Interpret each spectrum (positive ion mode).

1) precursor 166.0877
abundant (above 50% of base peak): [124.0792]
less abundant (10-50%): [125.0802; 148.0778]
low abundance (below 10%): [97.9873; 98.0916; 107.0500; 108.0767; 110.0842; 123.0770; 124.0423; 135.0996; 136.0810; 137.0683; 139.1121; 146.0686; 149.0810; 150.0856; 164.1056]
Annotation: Neutral losses: H2O to 148.0778. Formula: undetermined. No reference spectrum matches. Observed at 16.2 min.

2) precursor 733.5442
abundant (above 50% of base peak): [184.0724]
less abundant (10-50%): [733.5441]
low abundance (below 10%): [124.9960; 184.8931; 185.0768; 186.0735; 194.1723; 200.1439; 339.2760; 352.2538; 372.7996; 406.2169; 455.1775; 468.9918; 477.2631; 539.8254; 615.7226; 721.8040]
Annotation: Ion C39H78N2O8P+, likely [M+NH4]+ of C39H74NO8P; structure open. Observed at 11.9 min.
Assigned peaks: 733.5441 precursor | 200.1439 C14H18N+ | 186.0735 C8H12NO4+ | 184.0724 C5H15NO4P+

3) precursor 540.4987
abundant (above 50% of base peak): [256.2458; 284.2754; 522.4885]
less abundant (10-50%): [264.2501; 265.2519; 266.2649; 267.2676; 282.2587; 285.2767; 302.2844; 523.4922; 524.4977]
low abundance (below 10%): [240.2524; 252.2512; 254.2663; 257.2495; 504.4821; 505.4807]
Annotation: Composition C33H66NO4+; not identified further. Much of the strong signal is not assigned to this ion. Observed at 14.0 min.

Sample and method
Organism: Homo sapiens
Instrument: maXis
Material: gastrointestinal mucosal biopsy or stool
Method: aqueous extract, maXis
Data set: Human dataset
Accession: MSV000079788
